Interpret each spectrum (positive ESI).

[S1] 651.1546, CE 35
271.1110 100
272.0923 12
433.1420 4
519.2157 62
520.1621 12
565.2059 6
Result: Ion formula C29H31O17+; adduct and structure open. A better scan would help confirm this. Observed at 3273 s.
Peak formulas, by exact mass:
  271.1110: C20H15O+

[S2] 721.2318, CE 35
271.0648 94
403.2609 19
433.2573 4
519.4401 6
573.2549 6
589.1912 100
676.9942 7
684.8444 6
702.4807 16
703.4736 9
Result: Best ion formula, uncertain: C32H42NaO17+. Observed at 3209 s.
Peak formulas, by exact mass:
  271.0648: C8H15O10+
  403.2609: C26H36NaO2+

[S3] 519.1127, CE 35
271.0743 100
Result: Best ion formula, uncertain: C24H23O13+. A better scan would help confirm this. Observed at 3037 s.
Candidates, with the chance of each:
  Pelargonidin 3-O-(6-O-malonyl-glucoside), O=C(O)CC(=O)OCC1OC(Oc2cc3c(O)cc(O)cc3[o+]c2-c2ccc(O)cc2)C(O)C(O)C1O as [M]+ (14%)
  Malonylgenistin, O=C(O)CC(=O)OCC1OC(Oc2cc(O)c3c(=O)c(-c4ccc(O)cc4)coc3c2)C(O)C(O)C1O as [M+H]+ (9%)
  O=C(O)CC(=O)OCC1OC(Oc2cc(O)c3c(=O)cc(-c4ccc(O)cc4)oc3c2)C(O)C(O)C1O as [M+H]+ (3%)
  not listed (74%)
Peak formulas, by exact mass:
  271.0743: C19H11O2+

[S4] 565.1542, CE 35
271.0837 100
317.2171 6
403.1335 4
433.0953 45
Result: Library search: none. Ranked ion formulas (unconfirmed): C20H30N4O13P+, score 0.15. Observed at 3127 s.

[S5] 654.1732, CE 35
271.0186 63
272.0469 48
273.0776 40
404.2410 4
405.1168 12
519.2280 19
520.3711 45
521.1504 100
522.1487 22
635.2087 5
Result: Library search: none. Ranked ion formulas (unconfirmed): C20H37N3O19P+, score 0.32. Observed at 2845 s.

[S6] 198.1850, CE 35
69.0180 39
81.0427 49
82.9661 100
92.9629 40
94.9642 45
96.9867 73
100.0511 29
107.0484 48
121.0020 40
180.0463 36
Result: Best ion formula, uncertain: C12H24NO+. Some main peaks are unassigned, so the spectrum may be mixed. Observed at 3640 s.

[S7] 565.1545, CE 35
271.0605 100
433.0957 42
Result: Best ion formula, uncertain: C26H29O14+. A better scan would help confirm this. Observed at 2841 s.
Candidates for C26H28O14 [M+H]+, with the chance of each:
  CC(=O)OCC1OC(OC2=CC(=O)c3c(O)c(C)c(C)c(O)c3C2=O)C(OC(C)=O)C(OC(C)=O)C1OC(C)=O (13%)
  not listed (87%)
Peak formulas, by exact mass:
  271.0605: C15H11O5+

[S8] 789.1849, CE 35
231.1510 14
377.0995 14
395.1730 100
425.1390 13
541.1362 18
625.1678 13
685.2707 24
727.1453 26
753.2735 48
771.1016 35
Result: Best ion formula, uncertain: C36H37O20+. A better scan would help confirm this. Observed at 3400 s.

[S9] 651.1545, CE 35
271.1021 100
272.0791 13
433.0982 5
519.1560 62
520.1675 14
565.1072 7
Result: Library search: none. Ranked ion formulas (unconfirmed): C23H32N4O16P+, score 0.19. Observed at 3142 s.

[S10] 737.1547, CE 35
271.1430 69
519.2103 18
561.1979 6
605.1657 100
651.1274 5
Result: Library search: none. Ranked ion formulas (unconfirmed): C24H39N2O20P2+, score 0.11; C26H34N4O19P+, score 0.09. Observed at 3009 s.

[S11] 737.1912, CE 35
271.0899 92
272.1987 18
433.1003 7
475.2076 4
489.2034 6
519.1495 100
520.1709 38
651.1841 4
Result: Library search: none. Ranked ion formulas (unconfirmed): C38H33N4O10S+, score 0.10. Observed at 3028 s.

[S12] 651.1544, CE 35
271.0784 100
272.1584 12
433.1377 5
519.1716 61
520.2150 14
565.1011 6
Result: Ion formula C29H31O17+; adduct and structure open. A better scan would help confirm this. Some main peaks are unassigned, so the spectrum may be mixed. Observed at 2900 s.

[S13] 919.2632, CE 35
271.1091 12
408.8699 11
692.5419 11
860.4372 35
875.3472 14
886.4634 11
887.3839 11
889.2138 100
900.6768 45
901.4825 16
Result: Best ion formula, uncertain: C44H48NaO20+. Some main peaks are unassigned, so the spectrum may be mixed. Observed at 3195 s.

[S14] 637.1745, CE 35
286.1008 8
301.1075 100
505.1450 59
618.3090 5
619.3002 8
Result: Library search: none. No formula scored well. Observed at 3157 s.

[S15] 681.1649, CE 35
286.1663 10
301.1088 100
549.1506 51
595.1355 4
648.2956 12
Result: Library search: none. Ranked ion formulas (unconfirmed): C22H39N2O18P2+, score 0.08. Observed at 2951 s.

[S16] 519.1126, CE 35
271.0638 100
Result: Best ion formula, uncertain: C24H23O13+. A better scan would help confirm this. Observed at 3035 s.

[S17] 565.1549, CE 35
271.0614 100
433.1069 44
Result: Tentatively Apiin, O=c1cc(-c2ccc(O)cc2)oc2cc(OC3OC(CO)C(O)C(O)C3OC3OCC(O)(CO)C3O)cc(O)c12 or a related isomer (C26H28O14, [M+H]+). Observed at 3190 s.
Candidates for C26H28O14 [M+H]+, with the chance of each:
  Apiin, O=c1cc(-c2ccc(O)cc2)oc2cc(OC3OC(CO)C(O)C(O)C3OC3OCC(O)(CO)C3O)cc(O)c12 (47%)
  not listed (53%)
Peak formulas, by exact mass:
  271.0614: C15H11O5+

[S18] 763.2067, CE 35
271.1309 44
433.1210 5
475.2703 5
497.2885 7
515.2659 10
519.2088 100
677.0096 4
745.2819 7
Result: Best ion formula, uncertain: C33H40NaO19+. Observed at 3235 s.
Candidates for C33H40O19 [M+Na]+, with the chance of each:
  Kaempferol-3-Glucoside-2''-Rhamnoside-7-Rhamnoside, CC1OC(Oc2cc(O)c3c(=O)c(OC4OC(CO)C(O)C(O)C4OC4OC(C)C(O)C(O)C4O)c(-c4ccc(O)cc4)oc3c2)C(O)C(O)C1O (17%)
  Kaempferol-3-O-robinoside-7-O-rhamnoside, CC1OC(OCC2OC(Oc3c(-c4ccc(O)cc4)oc4cc(OC5OC(C)C(O)C(O)C5O)cc(O)c4c3=O)C(O)C(O)C2O)C(O)C(O)C1O (5%)
  CC1OC(Oc2c(-c3ccc(O)cc3)oc3cc(OC4OC(CO)C(O)C(O)C4OC4OC(C)C(O)C(O)C4O)cc(O)c3c2=O)C(O)C(O)C1O (4%)
  not listed (74%)
Peak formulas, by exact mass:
  271.1309: C15H20NaO3+
  519.2088: C23H35O13+

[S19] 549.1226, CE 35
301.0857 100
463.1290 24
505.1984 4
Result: Best ion formula, uncertain: C25H25O14+. A better scan would help confirm this. Observed at 3057 s.
Candidates, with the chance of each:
  Peonidin 3-(6''-malonyl-glucoside), COc1cc(-c2[o+]c3cc(O)cc(O)c3cc2OC2OC(COC(=O)CC(=O)O)C(O)C(O)C2O)ccc1O as [M]+ (8%)
  COc1c(OC2OC(COC(=O)CC(=O)O)C(O)C(O)C2O)cc2oc(-c3ccc(O)cc3)cc(=O)c2c1O as [M+H]+ (4%)
  Luteolin 4'-methyl ether 7-(6''-malonylglucoside), COc1ccc(-c2cc(=O)c3c(O)cc(OC4OC(COC(=O)CC(=O)O)C(O)C(O)C4O)cc3o2)cc1O as [M+H]+ (4%)
  Chrysoeriol 7-O-(6''-malonyl-glucoside), COc1cc(-c2cc(=O)c3c(O)cc(OC4OC(COC(=O)CC(=O)O)C(O)C(O)C4O)cc3o2)ccc1O as [M+H]+ (4%)
  not listed (80%)
Peak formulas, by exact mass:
  301.0857: C20H13O3+

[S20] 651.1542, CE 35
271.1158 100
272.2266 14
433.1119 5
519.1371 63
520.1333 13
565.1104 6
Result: Ion formula C29H31O17+; adduct and structure open. A better scan would help confirm this. Observed at 3714 s.

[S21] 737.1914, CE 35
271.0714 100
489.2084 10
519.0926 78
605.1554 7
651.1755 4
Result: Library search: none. Ranked ion formulas (unconfirmed): C38H33N4O10S+, score 0.10. Observed at 3055 s.

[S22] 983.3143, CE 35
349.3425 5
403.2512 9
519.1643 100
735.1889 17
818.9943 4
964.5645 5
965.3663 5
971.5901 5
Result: Best ion formula, uncertain: C46H56NaO22+. Observed at 3587 s.

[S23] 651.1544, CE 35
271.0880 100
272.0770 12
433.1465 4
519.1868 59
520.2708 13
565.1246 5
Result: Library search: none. Ranked ion formulas (unconfirmed): C23H32N4O16P+, score 0.11. Observed at 3648 s.

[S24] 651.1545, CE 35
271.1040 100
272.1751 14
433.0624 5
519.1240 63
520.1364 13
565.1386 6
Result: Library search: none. Ranked ion formulas (unconfirmed): C23H32N4O16P+, score 0.10. Observed at 3241 s.

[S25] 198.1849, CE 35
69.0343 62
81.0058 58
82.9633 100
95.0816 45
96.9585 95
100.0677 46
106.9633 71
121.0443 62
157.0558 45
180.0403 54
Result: Best ion formula, uncertain: C12H24NO+. Some main peaks are unassigned, so the spectrum may be mixed. Observed at 3678 s.

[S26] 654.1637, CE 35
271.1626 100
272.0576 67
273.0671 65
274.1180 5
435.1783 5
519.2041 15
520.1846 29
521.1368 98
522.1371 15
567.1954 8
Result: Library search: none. Ranked ion formulas (unconfirmed): C36H27F3N3O4S+, score 0.17. Observed at 2888 s.

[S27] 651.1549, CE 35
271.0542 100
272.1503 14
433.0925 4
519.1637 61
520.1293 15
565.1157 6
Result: Ion formula C29H31O17+; adduct and structure open. A better scan would help confirm this. Observed at 3109 s.

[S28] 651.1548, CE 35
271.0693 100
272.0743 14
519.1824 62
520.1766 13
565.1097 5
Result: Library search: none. Ranked ion formulas (unconfirmed): C37H28N2NaO6S+, score 0.13; C23H32N4O16P+, score 0.09. Observed at 2969 s.

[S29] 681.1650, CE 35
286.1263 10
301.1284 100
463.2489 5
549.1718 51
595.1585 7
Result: Best ion formula, uncertain: C30H33O18+. A better scan would help confirm this. Observed at 2921 s.
Candidates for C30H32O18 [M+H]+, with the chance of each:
  Chrysoeriol 7-O-(6''-malonyl-apiosyl-glucoside), COc1cc(-c2cc(=O)c3c(O)cc(OC4OC(COC(=O)CC(=O)O)C(O)C(O)C4OC4OCC(O)(CO)C4O)cc3o2)ccc1O (10%)
  not listed (90%)
Peak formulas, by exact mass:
  301.1284: C14H21O7+

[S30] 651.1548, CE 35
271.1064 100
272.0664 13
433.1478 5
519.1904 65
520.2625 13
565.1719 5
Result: Ion formula C29H31O17+; adduct and structure open. A better scan would help confirm this. Some main peaks are unassigned, so the spectrum may be mixed. Observed at 3035 s.

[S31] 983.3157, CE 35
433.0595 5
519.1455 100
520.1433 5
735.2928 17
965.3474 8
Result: Best ion formula, uncertain: C46H56NaO22+. Observed at 3556 s.

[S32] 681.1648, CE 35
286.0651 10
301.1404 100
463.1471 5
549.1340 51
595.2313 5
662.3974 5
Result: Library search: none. Ranked ion formulas (unconfirmed): C22H39N2O18P2+, score 0.11. Observed at 3251 s.

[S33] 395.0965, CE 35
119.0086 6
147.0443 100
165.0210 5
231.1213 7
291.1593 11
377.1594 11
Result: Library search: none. Ranked ion formulas (unconfirmed): C12H20N4O9P+, score 0.33. Observed at 3393 s.

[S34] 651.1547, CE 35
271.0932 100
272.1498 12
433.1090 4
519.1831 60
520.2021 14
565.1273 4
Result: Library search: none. Ranked ion formulas (unconfirmed): C23H32N4O16P+, score 0.09. Observed at 3069 s.

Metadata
Listed for the study as a whole: Petroselinum crispum, blank sample
MS platform: LTQ-FT (Thermo Fisher Scientific)
Sample metadata: organism: Petroselinum crispum; cultivar: Paramount; treatment: cultivation shelf grown; tissue: shoot
Data set: LC-MS analysis of parsley
Repository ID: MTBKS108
